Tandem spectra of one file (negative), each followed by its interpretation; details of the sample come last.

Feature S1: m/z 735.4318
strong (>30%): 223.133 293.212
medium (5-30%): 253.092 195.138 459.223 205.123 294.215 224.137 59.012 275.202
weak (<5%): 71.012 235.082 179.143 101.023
Best ion formula, uncertain: C40H63O12-. Collision energy 27.5.
Assigned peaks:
- 459.223: C22H35O10-
- 293.212: C18H29O3-
- 275.202: C18H27O2-
- 253.092: C9H17O8-
- 223.133: C13H19O3-
- 205.123: C13H17O2-
- 195.138: C12H19O2-

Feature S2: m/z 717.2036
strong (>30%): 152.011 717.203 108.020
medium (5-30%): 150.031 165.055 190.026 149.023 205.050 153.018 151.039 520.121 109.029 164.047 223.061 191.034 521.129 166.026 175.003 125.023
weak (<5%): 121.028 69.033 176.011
Low-mass fragments fit 166.026 C6H4N3O3-, 150.031 C6H4N3O2-, 108.020 C4H2N3O-. No formula scored well. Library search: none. Collision energy 27.5.

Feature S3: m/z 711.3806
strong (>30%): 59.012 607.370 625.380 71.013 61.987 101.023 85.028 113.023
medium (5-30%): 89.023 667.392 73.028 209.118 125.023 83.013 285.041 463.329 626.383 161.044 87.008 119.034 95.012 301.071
Precursor loses CO2 to 667.392, C3H2O3 to 625.380. No formula scored well. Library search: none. Collision energy 27.5.

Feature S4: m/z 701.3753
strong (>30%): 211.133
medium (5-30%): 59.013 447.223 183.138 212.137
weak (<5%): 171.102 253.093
No formula scored well. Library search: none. Collision energy 27.5.

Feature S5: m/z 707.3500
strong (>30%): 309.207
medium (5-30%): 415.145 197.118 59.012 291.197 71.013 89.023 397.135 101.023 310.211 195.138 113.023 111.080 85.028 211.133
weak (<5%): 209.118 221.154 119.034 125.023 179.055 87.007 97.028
Best ion formula, uncertain: C33H55O16-. Collision energy 27.5.
Assigned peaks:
- 415.145: C15H27O13-
- 397.135: C15H25O12-
- 309.207: C18H29O4-
- 291.197: C18H27O3-
- 221.154: C14H21O2-
- 211.133: C12H19O3-
- 209.118: C12H17O3-
- 197.118: C11H17O3-
- 195.138: C12H19O2-

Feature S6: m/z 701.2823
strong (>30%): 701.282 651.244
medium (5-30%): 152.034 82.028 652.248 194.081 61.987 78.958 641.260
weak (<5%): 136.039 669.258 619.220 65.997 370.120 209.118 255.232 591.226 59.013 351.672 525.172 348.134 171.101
Precursor loses CH4O to 669.258. No formula scored well. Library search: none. Collision energy 27.5.

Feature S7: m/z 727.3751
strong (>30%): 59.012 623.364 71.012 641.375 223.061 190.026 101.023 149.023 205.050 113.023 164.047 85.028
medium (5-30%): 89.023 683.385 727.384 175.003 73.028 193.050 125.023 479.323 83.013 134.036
Precursor loses CO2 to 683.385, C3H2O3 to 641.375. No formula scored well. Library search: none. Collision energy 27.5.

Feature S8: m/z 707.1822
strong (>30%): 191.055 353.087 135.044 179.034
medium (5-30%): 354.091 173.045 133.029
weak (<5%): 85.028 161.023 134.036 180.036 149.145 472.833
Best ion formula, uncertain: C32H35O18-. The call may need more than this one scan. Collision energy 27.5.
Assigned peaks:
- 353.087: C16H17O9-
- 191.055: C7H11O6-
- 133.029: C8H5O2-

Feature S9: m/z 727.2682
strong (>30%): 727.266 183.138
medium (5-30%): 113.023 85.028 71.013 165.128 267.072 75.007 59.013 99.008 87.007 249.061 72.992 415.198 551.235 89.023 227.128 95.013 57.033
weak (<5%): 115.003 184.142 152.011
Candidate ion formulas, none certain: C31H43N4O16- (score 0.26, explains 93%). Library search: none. Collision energy 27.5.

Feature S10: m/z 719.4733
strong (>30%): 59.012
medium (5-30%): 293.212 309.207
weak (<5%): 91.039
Best ion formula, uncertain: C41H67O10-. Collision energy 27.5.

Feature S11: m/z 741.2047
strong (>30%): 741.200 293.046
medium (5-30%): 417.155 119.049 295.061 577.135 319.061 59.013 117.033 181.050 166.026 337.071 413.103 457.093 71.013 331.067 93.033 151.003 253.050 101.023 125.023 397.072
Low-mass fragments fit 166.026 C6H4N3O3-. Candidate ion formulas, none certain: C37H33N4O13- (score 0.20, explains 100%). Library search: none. Collision energy 27.5.

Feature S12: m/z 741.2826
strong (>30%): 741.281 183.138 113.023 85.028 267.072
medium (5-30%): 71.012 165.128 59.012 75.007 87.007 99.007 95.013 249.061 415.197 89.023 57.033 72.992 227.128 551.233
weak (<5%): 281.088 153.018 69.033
Candidate ion formulas, none certain: C32H45N4O16- (score 0.11, explains 97%). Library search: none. Collision energy 27.5.

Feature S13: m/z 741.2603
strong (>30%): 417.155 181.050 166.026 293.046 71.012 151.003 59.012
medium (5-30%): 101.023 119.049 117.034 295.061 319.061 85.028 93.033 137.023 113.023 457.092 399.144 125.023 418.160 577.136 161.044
Tentatively COc1cc(C2OCC3C(c4cc(OC)c(OC5OC(COC6OC(CO)C(O)C(O)C6O)C(O)C(O)C5O)c(OC)c4)OCC23)cc(OC)c1O or a related isomer (C34H46O18, [M-H]-). Collision energy 27.5.

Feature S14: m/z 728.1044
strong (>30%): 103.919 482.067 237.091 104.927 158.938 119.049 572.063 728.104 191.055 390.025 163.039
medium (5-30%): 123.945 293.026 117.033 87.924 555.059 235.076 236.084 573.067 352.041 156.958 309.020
No formula scored well. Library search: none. Collision energy 27.5.

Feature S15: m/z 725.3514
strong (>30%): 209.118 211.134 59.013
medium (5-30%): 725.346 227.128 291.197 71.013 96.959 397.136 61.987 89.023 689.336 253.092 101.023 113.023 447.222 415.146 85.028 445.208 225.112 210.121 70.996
Best ion formula, uncertain: C34H58ClO14-. Collision energy 27.5.
Assigned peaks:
- 725.346: C34H58ClO14- precursor
- 445.208: C21H33O10-
- 415.146: C15H27O13-
- 291.197: C18H27O3-
- 253.092: C9H17O8-
- 227.128: C12H19O4-
- 211.134: C12H19O3-
- 209.118: C12H17O3-

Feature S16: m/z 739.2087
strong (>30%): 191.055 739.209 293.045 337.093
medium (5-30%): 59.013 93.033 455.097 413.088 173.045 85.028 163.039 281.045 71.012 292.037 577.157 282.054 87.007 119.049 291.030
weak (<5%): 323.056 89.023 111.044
C33H39O19-; most likely C33H40O19 as [M-H]-. No structure assigned. Collision energy 27.5.
Assigned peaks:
- 739.209: C33H39O19- precursor
- 577.157: C27H29O14-
- 455.097: C23H19O10-
- 413.088: C21H17O9-
- 337.093: C16H17O8-
- 323.056: C18H11O6-
- 293.045: C17H9O5-
- 281.045: C16H9O5-
- 191.055: C7H11O6-
- 173.045: C7H9O5-

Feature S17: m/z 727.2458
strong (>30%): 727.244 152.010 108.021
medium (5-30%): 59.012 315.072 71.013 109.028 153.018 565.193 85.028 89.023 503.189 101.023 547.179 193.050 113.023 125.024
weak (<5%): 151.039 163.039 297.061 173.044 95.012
Precursor loses C6H10O5 to 565.193. Low-mass fragments fit 108.021 C4H2N3O-. No formula scored well. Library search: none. Collision energy 27.5.

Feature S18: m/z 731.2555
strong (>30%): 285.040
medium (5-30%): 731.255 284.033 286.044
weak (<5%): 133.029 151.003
C36H43O16-; most likely C36H44O16 as [M-H]-. No structure assigned. Collision energy 27.5.
Assigned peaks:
- 731.255: C36H43O16- precursor
- 285.040: C15H9O6-
- 284.033: C15H8O6-•

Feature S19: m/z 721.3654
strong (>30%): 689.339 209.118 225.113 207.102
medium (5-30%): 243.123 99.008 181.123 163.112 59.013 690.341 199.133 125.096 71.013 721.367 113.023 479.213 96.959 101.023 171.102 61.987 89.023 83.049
Precursor loses CH4O to 689.339. No formula scored well. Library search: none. Collision energy 27.5.

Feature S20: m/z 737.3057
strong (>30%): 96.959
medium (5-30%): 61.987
Best ion formula, uncertain: C33H53O16S-. Collision energy 27.5.

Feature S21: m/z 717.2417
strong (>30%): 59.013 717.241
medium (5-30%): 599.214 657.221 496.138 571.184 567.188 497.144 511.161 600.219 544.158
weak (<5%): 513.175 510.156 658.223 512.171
Precursor loses C2H4O2 to 657.221. Candidate ion formulas, none certain: C36H37N4O12- (score 0.13, explains 94%). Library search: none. Collision energy 27.5.

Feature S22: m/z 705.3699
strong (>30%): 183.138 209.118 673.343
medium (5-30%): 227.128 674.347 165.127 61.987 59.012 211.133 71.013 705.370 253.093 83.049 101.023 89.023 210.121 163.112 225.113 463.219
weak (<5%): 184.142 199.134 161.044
Precursor loses CH4O to 673.343. No formula scored well. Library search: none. Collision energy 27.5.

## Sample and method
Study organism: Wisteria sinensis
Acquired on: Q Exactive
Project: Reference metabolome of Wisteria sinensis, several tissues, redundant spectra removed
